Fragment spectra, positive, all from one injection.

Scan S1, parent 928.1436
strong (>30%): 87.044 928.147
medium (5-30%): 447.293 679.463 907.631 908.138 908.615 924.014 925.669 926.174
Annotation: Losses from the precursor: HF to 908.138. Low-mass fragments fit 87.044 C4H7O2+. Retention 9.6 min.

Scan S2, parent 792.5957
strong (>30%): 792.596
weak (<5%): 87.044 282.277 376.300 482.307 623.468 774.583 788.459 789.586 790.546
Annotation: Ion formula C44H83NNaO9+; adduct and structure open. This ion alone may not settle the call. Retention 9.7 min.

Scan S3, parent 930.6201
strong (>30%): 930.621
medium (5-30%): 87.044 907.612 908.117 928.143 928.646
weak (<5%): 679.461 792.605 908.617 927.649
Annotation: Low-mass fragments fit 87.044 C4H7O2+. Retention 9.7 min.

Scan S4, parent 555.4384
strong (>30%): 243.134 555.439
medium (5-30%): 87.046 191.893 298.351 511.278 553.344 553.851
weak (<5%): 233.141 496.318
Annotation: Best ion formula, uncertain: C36H59O4+. This scan alone may not settle the call. Retention 9.7 min.

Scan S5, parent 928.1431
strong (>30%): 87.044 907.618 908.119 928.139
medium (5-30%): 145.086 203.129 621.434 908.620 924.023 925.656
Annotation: Low-mass fragments fit 145.086 C7H13O3+, 87.044 C4H7O2+. Retention 9.7 min.

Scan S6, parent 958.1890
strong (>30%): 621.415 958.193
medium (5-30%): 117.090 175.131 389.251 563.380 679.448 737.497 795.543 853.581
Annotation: Not annotated. Retention 9.8 min.

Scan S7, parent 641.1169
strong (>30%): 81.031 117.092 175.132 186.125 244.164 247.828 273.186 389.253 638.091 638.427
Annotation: Best ion formula, uncertain: C30H25O16+. This scan alone may not settle the call. Much of the strong signal is not assigned to this ion. Retention 9.8 min.

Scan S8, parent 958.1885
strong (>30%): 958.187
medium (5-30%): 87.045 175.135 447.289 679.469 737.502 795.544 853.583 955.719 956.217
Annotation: Low-mass fragments fit 87.045 C4H7O2+. Retention 9.8 min.

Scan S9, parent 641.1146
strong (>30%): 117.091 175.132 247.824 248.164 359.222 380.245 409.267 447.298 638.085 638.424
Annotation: Best ion formula, uncertain: C30H25O16+. This scan alone may not settle the call. Much of the strong signal is not assigned to this ion. Retention 9.8 min.

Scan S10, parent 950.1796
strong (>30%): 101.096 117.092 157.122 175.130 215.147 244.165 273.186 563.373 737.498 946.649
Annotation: Low-mass fragments fit 101.096 C6H13O+. Retention 9.8 min.

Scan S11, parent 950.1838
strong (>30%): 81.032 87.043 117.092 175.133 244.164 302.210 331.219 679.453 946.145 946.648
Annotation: Low-mass fragments fit 87.043 C4H7O2+. Retention 9.8 min.

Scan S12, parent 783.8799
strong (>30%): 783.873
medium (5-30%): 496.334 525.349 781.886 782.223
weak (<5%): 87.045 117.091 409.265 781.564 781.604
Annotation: Low-mass fragments fit 117.091 C6H13O2+, 87.045 C4H7O2+. Retention 9.8 min.

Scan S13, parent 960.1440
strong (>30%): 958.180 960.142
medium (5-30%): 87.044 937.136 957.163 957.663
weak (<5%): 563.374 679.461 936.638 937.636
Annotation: Low-mass fragments fit 87.044 C4H7O2+. Retention 9.8 min.

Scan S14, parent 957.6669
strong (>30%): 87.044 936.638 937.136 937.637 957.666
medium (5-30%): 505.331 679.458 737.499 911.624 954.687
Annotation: Losses from the precursor: C2H6O to 911.624. Low-mass fragments fit 87.044 C4H7O2+. Retention 9.8 min.

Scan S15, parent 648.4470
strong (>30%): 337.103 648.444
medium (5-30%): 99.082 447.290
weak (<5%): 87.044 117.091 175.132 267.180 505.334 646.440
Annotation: Low-mass fragments fit 117.091 C6H13O2+, 87.044 C4H7O2+. Retention 9.8 min.

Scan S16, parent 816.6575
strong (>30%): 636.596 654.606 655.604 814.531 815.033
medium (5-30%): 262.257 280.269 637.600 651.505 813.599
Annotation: Best ion formula, uncertain: C46H90NO10+. This scan alone may not settle the call. Retention 9.9 min.

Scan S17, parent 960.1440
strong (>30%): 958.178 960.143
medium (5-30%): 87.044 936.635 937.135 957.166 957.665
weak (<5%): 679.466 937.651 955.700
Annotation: Low-mass fragments fit 87.044 C4H7O2+. Retention 9.9 min.

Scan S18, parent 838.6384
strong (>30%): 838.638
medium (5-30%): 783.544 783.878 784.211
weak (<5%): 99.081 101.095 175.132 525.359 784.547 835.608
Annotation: Ion formula C46H89NNaO10+; adduct and structure open. This ion alone may not settle the call. Retention 9.9 min.

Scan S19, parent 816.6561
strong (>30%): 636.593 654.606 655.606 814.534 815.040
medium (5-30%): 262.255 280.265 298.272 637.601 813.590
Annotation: Best ion formula, uncertain: C46H90NO10+. This scan alone may not settle the call. Retention 9.9 min.

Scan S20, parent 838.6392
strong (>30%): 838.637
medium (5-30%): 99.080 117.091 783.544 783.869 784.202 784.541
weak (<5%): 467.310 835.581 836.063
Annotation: Best ion formula, uncertain: C46H89NNaO10+. This ion alone may not settle the call. Retention 9.9 min.

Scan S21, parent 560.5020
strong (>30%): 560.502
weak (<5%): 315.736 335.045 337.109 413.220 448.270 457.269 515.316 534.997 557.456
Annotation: Best ion formula, uncertain: C36H66NO3+. This scan alone may not settle the call. Retention 9.9 min.

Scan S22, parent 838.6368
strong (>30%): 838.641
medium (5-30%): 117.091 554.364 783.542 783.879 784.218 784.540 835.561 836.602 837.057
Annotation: Best ion formula, uncertain: C46H89NNaO10+. This ion alone may not settle the call. Retention 9.9 min.

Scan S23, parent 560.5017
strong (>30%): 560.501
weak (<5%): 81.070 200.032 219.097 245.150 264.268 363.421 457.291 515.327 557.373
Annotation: Best ion formula, uncertain: C36H66NO3+. This scan alone may not settle the call. Retention 9.9 min.

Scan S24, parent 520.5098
strong (>30%): 264.269 [C18H34N+] 520.511 [C34H66NO2+ precursor]
medium (5-30%): 252.268 [C17H34N+] 265.274 282.280 [C18H36NO+] 283.281 517.343
weak (<5%): 460.194 475.409 518.353
Annotation: Ion formula C34H66NO2+; adduct and structure open. Likely class: Sphingolipids. This scan alone may not settle the call. Retention 9.9 min.

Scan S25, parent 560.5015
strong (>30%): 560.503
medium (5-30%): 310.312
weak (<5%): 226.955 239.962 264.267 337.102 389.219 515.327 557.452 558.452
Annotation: Best ion formula, uncertain: C36H66NO3+. This scan alone may not settle the call. Retention 9.9 min.

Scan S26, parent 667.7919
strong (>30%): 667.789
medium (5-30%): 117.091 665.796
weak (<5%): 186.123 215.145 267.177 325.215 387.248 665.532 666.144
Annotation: Reads as inorganic or metal-containing ion. This scan alone may not settle the call. Retention 9.9 min.

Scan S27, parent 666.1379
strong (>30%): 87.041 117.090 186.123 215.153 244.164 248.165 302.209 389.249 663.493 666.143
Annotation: Reads as inorganic or metal-containing ion. This scan alone may not settle the call. Retention 9.9 min.

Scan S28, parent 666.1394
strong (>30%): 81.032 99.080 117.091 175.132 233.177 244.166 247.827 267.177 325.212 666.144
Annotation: Reads as inorganic or metal-containing ion. This scan alone may not settle the call. Retention 10.0 min.

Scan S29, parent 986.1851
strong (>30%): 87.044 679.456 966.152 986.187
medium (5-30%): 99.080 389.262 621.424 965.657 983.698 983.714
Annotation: Low-mass fragments fit 99.080 C6H11O+, 87.044 C4H7O2+. Retention 10.0 min.

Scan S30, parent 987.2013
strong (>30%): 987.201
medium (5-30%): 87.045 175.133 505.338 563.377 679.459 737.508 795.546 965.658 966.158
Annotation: Low-mass fragments fit 87.045 C4H7O2+. Retention 10.0 min.

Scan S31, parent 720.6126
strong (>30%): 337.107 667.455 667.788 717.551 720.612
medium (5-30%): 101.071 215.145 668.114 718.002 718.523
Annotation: Low-mass fragments fit 101.071 C4H9N2O+. Retention 10.1 min.

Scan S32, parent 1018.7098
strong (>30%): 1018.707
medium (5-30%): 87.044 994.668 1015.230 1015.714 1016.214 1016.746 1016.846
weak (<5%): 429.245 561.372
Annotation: Low-mass fragments fit 87.044 C4H7O2+. Retention 10.2 min.

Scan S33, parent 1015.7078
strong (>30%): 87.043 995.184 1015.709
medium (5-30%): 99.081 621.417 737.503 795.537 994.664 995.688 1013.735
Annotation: Low-mass fragments fit 99.081 C6H11O+, 87.043 C4H7O2+. Retention 10.2 min.

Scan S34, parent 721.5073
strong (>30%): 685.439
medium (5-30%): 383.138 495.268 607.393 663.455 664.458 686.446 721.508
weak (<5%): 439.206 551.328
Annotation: Best ion formula, uncertain: C44H70N2O4P+. This ion alone may not settle the call. Much of the strong signal is not assigned to this ion. Retention 10.3 min.

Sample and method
Source: Homo sapiens
Acquired on: maXis
Sample metadata: material: feces
Study: Danone fermentation study
MassIVE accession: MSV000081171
